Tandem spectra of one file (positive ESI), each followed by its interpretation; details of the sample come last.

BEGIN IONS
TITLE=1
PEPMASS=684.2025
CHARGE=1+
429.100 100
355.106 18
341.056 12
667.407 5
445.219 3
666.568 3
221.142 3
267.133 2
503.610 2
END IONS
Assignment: Reads as siloxane background ion. This scan alone may not settle the call. Estimated probability 0.93. It comes off at 2377 s.

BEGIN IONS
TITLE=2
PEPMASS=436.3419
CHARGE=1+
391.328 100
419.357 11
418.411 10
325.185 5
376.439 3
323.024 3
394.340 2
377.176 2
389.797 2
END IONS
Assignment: Tentative composition C26H46NO4+. This scan alone may not settle the call. Some main peaks are unassigned, so the spectrum may be mixed. It comes off at 2301 s.

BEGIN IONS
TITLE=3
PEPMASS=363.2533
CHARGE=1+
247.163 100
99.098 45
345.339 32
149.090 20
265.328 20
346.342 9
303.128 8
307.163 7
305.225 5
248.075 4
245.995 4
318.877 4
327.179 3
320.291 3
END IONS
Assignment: Tentative composition C22H35O4+. Some main peaks are unassigned, so the spectrum may be mixed. It comes off at 2393 s.

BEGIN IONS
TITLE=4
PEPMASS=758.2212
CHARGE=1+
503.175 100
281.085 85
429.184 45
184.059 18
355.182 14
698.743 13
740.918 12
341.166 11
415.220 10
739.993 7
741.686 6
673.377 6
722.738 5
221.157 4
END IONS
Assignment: Reads as siloxane background ion. This scan alone may not settle the call. Estimated probability 0.93. It comes off at 2287 s.

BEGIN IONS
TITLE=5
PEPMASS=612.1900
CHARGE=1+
357.171 100 C21H25O5+
355.145 70
356.094 38
594.533 16
595.452 15
579.134 9
283.184 8
221.058 7
373.185 5 C18H29O8+
223.080 5 C8H15O7+
554.458 4
371.294 4
281.063 4
552.104 3
END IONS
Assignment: Tentative composition C27H34NO15+. Estimated probability 0.68. It comes off at 2280 s.

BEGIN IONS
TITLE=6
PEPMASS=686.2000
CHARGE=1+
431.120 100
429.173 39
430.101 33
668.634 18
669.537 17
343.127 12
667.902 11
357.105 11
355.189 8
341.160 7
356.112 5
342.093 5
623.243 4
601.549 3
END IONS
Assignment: Reads as siloxane background ion. This scan alone may not settle the call. Estimated probability 0.93. It comes off at 2449 s.

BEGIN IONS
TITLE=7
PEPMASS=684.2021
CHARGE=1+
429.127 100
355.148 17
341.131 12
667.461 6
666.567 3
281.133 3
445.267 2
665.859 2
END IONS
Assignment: Reads as siloxane background ion. This scan alone may not settle the call. Estimated probability 0.93. It comes off at 2440 s.

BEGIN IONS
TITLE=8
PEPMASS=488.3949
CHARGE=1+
327.253 100 C19H35O4+
127.112 78 C8H15O+
109.101 28 C8H13+
406.977 4
242.975 4
157.901 4
END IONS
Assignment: Tentative composition C27H54NO6+. It comes off at 2470 s.

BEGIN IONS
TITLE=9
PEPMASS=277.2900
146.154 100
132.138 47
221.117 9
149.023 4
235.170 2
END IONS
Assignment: Unassigned. It comes off at 2337 s.

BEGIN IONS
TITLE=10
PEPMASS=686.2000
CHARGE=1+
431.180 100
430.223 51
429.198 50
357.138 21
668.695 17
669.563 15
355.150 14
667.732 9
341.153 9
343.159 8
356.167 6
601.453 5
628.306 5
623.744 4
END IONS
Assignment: Reads as siloxane background ion. This scan alone may not settle the call. Estimated probability 0.93. It comes off at 2370 s.

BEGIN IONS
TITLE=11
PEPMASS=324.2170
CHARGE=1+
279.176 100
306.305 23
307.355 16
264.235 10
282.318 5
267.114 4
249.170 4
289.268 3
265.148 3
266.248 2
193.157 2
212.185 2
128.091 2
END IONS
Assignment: Tentative composition C18H30NO4+. This scan alone may not settle the call. It comes off at 2309 s.

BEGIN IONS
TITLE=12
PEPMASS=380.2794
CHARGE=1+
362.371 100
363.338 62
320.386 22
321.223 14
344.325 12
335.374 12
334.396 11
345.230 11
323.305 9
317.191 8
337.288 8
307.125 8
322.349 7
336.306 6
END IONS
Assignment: Tentative composition C22H38NO4+. Some main peaks are unassigned, so the spectrum may be mixed. It comes off at 2426 s.

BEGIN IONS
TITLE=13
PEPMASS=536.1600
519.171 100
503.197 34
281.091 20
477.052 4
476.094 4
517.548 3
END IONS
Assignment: Reads as siloxane background ion. This scan alone may not settle the call. Estimated probability 0.93. It comes off at 2313 s.

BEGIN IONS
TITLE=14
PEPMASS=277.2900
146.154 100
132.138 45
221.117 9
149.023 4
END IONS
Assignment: Unknown. It comes off at 2397 s.

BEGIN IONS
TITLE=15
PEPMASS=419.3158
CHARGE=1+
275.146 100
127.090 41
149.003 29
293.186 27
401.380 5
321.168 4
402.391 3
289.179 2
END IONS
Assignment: Tentative composition C26H43O4+. This scan alone may not settle the call. Some main peaks are unassigned, so the spectrum may be mixed. It comes off at 2403 s.

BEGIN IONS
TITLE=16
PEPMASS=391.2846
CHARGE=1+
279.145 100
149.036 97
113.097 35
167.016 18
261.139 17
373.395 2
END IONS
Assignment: Tentative composition C24H39O4+. Some main peaks are unassigned, so the spectrum may be mixed. It comes off at 2323 s.

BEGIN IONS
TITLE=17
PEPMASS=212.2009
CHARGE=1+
212.200 100 C13H26NO+ (precursor)
152.143 9 C10H18N+ loss of C3H8O
100.112 3 C6H14N+
167.154 3
141.127 2 C9H17O+ loss of C4H9N
153.138 1
126.128 1 C8H16N+ loss of C5H10O
194.154 1
119.060 1
123.117 1 C9H15+ loss of C4H11NO
152.108 1
170.118 1
124.112 1 C8H14N+ loss of C5H12O
136.112 1
END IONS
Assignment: Tentative composition C13H26NO+. Estimated probability 0.88. It comes off at 2429 s.

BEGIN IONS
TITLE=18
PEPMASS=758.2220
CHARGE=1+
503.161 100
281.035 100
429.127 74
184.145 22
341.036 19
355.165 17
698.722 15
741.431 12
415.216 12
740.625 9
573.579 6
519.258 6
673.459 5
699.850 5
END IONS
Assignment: Reads as siloxane background ion. This scan alone may not settle the call. Estimated probability 0.93. It comes off at 2425 s.

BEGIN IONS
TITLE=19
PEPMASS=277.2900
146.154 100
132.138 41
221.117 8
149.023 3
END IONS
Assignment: Not annotated. It comes off at 2461 s.

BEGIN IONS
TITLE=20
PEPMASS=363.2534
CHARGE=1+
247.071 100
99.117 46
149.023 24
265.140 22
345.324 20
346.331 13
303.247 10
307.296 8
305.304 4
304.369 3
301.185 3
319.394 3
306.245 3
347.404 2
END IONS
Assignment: Tentative composition C22H35O4+. Some main peaks are unassigned, so the spectrum may be mixed. It comes off at 2320 s.

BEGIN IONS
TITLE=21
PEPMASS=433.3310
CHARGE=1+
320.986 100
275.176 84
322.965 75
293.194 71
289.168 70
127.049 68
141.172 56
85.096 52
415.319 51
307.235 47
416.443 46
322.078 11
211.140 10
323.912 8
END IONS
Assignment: Tentative composition C27H45O4+. Some main peaks are unassigned, so the spectrum may be mixed. It comes off at 2388 s.

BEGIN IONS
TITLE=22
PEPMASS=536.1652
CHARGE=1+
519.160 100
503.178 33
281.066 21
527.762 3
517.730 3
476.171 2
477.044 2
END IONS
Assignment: Reads as siloxane background ion. This scan alone may not settle the call. Estimated probability 0.93. It comes off at 2441 s.

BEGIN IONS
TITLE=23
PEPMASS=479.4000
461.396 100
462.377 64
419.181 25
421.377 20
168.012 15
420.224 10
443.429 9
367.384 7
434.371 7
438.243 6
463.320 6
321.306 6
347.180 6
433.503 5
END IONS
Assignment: Tentative composition C32H51N2O+. It comes off at 2297 s.

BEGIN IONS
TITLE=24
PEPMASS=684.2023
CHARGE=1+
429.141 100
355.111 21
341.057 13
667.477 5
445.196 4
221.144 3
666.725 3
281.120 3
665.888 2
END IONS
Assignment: Reads as siloxane background ion. This scan alone may not settle the call. Estimated probability 0.93. It comes off at 2314 s.

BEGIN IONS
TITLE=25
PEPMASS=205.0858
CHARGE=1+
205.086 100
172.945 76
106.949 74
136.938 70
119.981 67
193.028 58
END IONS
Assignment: Tentative composition C12H13O3+. It comes off at 2443 s.

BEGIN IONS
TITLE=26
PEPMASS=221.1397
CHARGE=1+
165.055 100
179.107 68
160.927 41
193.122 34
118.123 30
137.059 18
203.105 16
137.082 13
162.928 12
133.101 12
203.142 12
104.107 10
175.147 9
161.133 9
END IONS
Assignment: Small ions: 161.133 C12H17+, 118.123 C6H16NO+. It comes off at 2324 s.

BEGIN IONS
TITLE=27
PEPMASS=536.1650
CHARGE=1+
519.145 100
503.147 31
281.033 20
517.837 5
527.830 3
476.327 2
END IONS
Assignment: Reads as siloxane background ion. This scan alone may not settle the call. Estimated probability 0.93. It comes off at 2376 s.

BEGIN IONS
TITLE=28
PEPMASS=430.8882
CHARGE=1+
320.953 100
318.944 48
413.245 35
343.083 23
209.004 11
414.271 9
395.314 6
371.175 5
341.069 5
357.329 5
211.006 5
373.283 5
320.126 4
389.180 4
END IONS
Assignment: Reads as inorganic or metal-containing ion. This scan alone may not settle the call. Estimated probability 0.78. It comes off at 2327 s.

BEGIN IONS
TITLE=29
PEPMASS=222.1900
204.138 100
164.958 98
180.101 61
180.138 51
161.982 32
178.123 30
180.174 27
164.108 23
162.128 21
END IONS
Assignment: Not annotated. It comes off at 2287 s.

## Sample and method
Species: Mus musculus; MERS coronavirus
Acquired on: LTQ Orbitrap Velos
Strain: C57BL/6J-hDPP4
Method: lipidomics LC-MS/MS positive mode, LTQ Orbitrap Velos, HSS T3
Dose: 5x10^4 pfu
Material: lung
Treatment: icMERS-CoV MA1 infection, 5x10^4 pfu
Time: day 7
Dataset: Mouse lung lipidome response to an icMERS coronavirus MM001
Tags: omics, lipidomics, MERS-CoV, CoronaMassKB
